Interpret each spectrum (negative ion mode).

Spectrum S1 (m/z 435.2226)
Large: m/z 57.0347 [C3H5O-]; 58.9568; 59.0139 [C2H3O2-]; 61.9884; 86.0476
Annotation: Tentative composition C20H35O10-. Observed at 380 s. CE 30.

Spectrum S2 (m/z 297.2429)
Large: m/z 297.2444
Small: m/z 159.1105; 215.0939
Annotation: Tentative composition C18H33O3-. This scan alone may not settle the call. Observed at 379 s. CE 30.

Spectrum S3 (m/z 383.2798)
Large: m/z 59.0137 [C2H3O2-]; 317.9389; 383.2805 [C22H39O5- (precursor)]
Annotation: Tentative composition C22H39O5-. This scan alone may not settle the call. The spectrum may be mixed. Observed at 379 s. CE 30.

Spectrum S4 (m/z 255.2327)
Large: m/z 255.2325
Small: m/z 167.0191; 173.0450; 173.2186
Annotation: Tentative composition C16H31O2-. May be an in-source fragment. Observed at 381 s. CE 30.

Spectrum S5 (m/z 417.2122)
Large: m/z 59.0138 [C2H3O2-]; 71.0143 [C3H3O2-]; 87.0090 [C3H3O3-]; 313.2396
Annotation: Tentative composition C20H33O9-. Observed at 376 s. CE 30.

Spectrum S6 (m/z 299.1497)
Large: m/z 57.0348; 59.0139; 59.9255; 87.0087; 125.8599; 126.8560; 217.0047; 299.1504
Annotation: Tentative composition C15H23O6-. This scan alone may not settle the call. The spectrum may be mixed. Observed at 381 s. CE 30.

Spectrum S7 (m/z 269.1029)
Large: m/z 72.9930 [C2HO3- (loss of C11H16O3)]; 225.1501; 269.1040 [C13H17O6- (precursor)]
Annotation: Tentative composition C13H17O6-. Another ion of the same compound would help confirm this. The spectrum may be mixed. Observed at 378 s. CE 30.

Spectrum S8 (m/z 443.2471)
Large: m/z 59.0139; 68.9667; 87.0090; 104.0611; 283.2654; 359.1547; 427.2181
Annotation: No confident match or formula. The spectrum may be mixed. Observed at 376 s. CE 30.

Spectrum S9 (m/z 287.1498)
Large: m/z 59.0138 [C2H3O2-]; 227.9736
Small: m/z 87.0091 [C3H3O3-]; 99.0458 [C5H7O2- (loss of C9H16O4)]; 185.9647; 197.0811 [C10H13O4- (loss of C4H10O2)]; 203.9742
Annotation: Tentative composition C14H23O6-. The spectrum may be mixed. Observed at 380 s. CE 30.

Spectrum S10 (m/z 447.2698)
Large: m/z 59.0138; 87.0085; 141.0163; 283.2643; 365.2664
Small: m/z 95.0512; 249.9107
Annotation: Tentative formulas, best first: C21H39N2O8- (69% of fragment height). Observed at 379 s. CE 30.

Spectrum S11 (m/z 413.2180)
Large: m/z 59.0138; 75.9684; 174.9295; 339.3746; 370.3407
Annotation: Composition C21H33O8-; not identified further. This scan alone may not settle the call. Some main peaks are unassigned, so the spectrum may be mixed. The spectrum may be mixed. Observed at 380 s. CE 30.

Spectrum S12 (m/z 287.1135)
Large: m/z 59.0138 [C2H3O2-]; 227.9733; 287.1137 [C13H19O7- (precursor)]
Small: m/z 87.0089 [C3H3O3-]; 145.0512 [C6H9O4- (loss of C7H10O3)]; 182.7950
Annotation: Tentative composition C13H19O7-. The spectrum may be mixed. Observed at 381 s. CE 30.

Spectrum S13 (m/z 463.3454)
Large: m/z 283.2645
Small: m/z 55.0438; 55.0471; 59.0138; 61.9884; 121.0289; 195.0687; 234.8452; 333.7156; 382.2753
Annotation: Tentative formulas, best first: C25H51O5S- (37% of fragment height); C27H48N2O2P- (51% of fragment height). The spectrum may be mixed. Observed at 379 s. CE 30.

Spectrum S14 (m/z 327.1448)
Large: m/z 59.0139 [C2H3O2-]; 271.7020
Annotation: Composition C16H23O7-; not identified further. This scan alone may not settle the call. The spectrum may be mixed. Observed at 380 s. CE 30.

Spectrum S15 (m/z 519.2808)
Large: m/z 59.0139 [C2H3O2-]; 107.0474; 113.0611 [C6H9O2-]; 269.8162; 454.1710
Annotation: Tentative composition C25H43O11-. Observed at 377 s. CE 30.

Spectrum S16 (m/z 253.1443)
Large: m/z 165.1650 [C12H21- (loss of C2O4)]; 209.1542 [C13H21O2- (loss of CO2)]
Annotation: [M-H]- of C14H22O4; a weak lead is C=C1C(=O)OC(CCCCCCCC)C1C(=O)O or something close to it. The spectrum may be mixed. Observed at 380 s. CE 30.
Candidates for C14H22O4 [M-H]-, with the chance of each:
- C=C1C(=O)OC(CCCCCCCC)C1C(=O)O (10%)
- not listed (90%)

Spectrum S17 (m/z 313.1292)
Large: m/z 59.0137 [C2H3O2-]; 83.9144; 87.0087 [C3H3O3-]; 185.0209; 313.1285 [C15H21O7- (precursor)]
Annotation: Composition C15H21O7-; not identified further. This scan alone may not settle the call. The spectrum may be mixed. Observed at 377 s. CE 30.

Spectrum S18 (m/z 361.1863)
Large: m/z 57.0344 [C3H5O-]; 59.0137 [C2H3O2-]; 87.0090 [C3H3O3-]; 97.0656 [C6H9O-]; 167.9474; 312.6604; 358.3357
Annotation: Tentative composition C17H29O8-. The spectrum may be mixed. Observed at 375 s. CE 30.

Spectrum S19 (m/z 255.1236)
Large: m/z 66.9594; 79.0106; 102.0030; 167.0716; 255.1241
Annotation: Tentative composition C13H19O5-. This scan alone may not settle the call. The spectrum may be mixed. Observed at 380 s. CE 30.

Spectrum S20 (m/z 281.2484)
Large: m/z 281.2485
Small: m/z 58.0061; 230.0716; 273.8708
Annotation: Tentative composition C18H33O2-. This scan alone may not settle the call. Observed at 381 s. CE 30.

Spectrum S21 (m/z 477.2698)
Large: m/z 59.0138 [C2H3O2-]; 61.9884; 93.9963; 99.0452 [C5H7O2-]
Annotation: Tentative composition C23H41O10-. Another ion of the same compound would help confirm this. The spectrum may be mixed. Observed at 375 s. CE 30.

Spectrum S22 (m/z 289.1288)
Large: m/z 57.0345 [C3H5O-]; 58.0061; 59.0138 [C2H3O2-]; 73.1062; 97.0662 [C6H9O- (loss of C7H12O6)]; 113.0610 [C6H9O2- (loss of C7H12O5)]; 163.2015; 228.9770; 289.1288 [C13H21O7- (precursor)]
Small: m/z 87.0086 [C3H3O3-]
Annotation: Tentative composition C13H21O7-. The spectrum may be mixed. Observed at 381 s. CE 30.

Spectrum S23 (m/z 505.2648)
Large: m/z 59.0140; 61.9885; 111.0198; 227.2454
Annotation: Tentative composition C24H41O11-. Another ion of the same compound would help confirm this. Some main peaks are unassigned, so the spectrum may be mixed. Observed at 378 s. CE 30.

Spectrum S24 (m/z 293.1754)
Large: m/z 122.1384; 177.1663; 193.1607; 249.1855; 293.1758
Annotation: Tentative composition C17H25O4-. This scan alone may not settle the call. Observed at 378 s. CE 30.

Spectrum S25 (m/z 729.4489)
Large: m/z 102.9249; 110.9859 [CH4O4P-]; 160.8228; 257.2257; 277.2175 [C18H29O2-]; 279.2308; 281.2463; 295.2297; 301.2176 [C20H29O2-]; 702.8693
Annotation: Tentative composition C42H66O8P-. This scan alone may not settle the call. Observed at 375 s. CE 30.
Candidates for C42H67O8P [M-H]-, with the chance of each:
- CCC=CCC=CCC=CCC=CCC=CCCCC(=O)OC(COC(=O)CCCCCCCC=CCC=CCC=CCC)COP(=O)(O)OC (26%)
- CCC=CCC=CCC=CCC=CCC=CCCCC(=O)OCC(COP(=O)(O)OC)OC(=O)CCCCCCCC=CCC=CCC=CCC (in silico) (3%)
- not listed (71%)

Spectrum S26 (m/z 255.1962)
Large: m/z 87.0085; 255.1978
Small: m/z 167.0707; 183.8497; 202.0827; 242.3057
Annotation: Tentative composition C15H27O3-. The spectrum may be mixed. Observed at 376 s. CE 30.

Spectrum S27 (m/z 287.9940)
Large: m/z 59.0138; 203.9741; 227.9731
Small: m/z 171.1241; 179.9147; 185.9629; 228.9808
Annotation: Tentative formulas, best first: C8H8N3O5P2- (87% of fragment height); C6H11NO8PS- (87% of fragment height). If right, neutral C8H9N3O5P2, [M-H]-. If C8H8N3O5P2-: fragment formulas: 227.9731 C6H4N3O3P2-, 203.9741 C4H4N3O3P2-, 59.0138 C2H3O2-. Neutral losses: C2H4O2 to 227.9731. Observed at 379 s. CE 30.

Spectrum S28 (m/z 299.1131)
Large: m/z 59.0137 [C2H3O2-]; 67.0254; 87.0087 [C3H3O3-]; 97.0582; 139.0773 [C8H11O2- (loss of C6H8O5)]; 153.8673; 247.8431; 279.3303
Annotation: Tentative composition C14H19O7-. The spectrum may be mixed. Observed at 376 s. CE 30.

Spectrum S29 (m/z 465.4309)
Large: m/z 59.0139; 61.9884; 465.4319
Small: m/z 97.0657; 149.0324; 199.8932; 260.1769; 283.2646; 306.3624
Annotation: Tentative composition C30H57O3-. This scan alone may not settle the call. Observed at 375 s. CE 30.

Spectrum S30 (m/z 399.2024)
Large: m/z 59.0138 [C2H3O2-]; 88.8919; 277.8634
Annotation: Tentative composition C20H31O8-. This scan alone may not settle the call. Observed at 378 s. CE 30.

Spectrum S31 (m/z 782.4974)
Large: m/z 97.0666 [C6H9O-]; 140.0123 [C2H7NO4P-]; 160.8840; 196.0384 [C5H11NO5P-]; 269.2485 [C17H33O2-]; 271.2065 [C19H27O-]; 281.2463; 293.2108; 315.1973 [C20H27O3-]; 466.2961
Annotation: Ion C42H73NO10P-, likely [M-H]- of C42H74NO10P; structure open. Likely class: Glycerophospholipids. Observed at 380 s. CE 30.
Candidates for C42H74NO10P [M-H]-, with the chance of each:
- CCCCCCCCCCCCCCCCC(=O)OCC(COP(=O)(O)OCCN)OC(=O)CCCC=CCC1C=CC(=O)C1C=CC(O)CCCCC (in silico) (10%)
- CCCCCCCCCCCCCCCCC(=O)OC(COC(=O)CCCC=CCC1C=CC(=O)C1C=CC(O)CCCCC)COP(=O)(O)OCCN (in silico) (9%)
- not listed (81%)

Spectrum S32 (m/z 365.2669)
Large: m/z 59.0138 [C2H3O2-]; 283.2642 [C18H35O2- (loss of C2H3NaO2)]; 365.2685 [C20H38NaO4- (precursor)]
Small: m/z 62.9044; 74.9174; 245.1341; 259.1772
Annotation: Tentative composition C20H38NaO4-. Another ion of the same compound would help confirm this. Observed at 381 s. CE 30.

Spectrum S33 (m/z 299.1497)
Large: m/z 59.0138 [C2H3O2-]; 87.0089 [C3H3O3-]; 115.1509; 120.0454; 299.1509 [C15H23O6- (precursor)]
Annotation: Tentative composition C15H23O6-. The spectrum may be mixed. Observed at 375 s. CE 30.

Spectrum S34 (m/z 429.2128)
Large: m/z 59.0139 [C2H3O2-]; 195.0980; 405.2329
Annotation: Composition C21H33O9-; not identified further. This scan alone may not settle the call. The spectrum may be mixed. Observed at 375 s. CE 30.

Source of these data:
Sample origin: Caenorhabditis elegans
MS platform: Thermo Orbitrap ID-X Tribrid
Study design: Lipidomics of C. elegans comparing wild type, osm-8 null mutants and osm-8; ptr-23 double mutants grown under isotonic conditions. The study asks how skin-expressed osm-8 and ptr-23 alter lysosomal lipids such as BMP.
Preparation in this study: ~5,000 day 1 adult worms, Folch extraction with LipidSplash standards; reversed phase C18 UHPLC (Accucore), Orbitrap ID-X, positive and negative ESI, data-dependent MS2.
Sample: material: whole worms (day 1 adults); method: negative mode lipidomics, C18; time: day 1 adult; genotype: wild type; medium: NGM plates with OP50, 51 mM NaCl
Title: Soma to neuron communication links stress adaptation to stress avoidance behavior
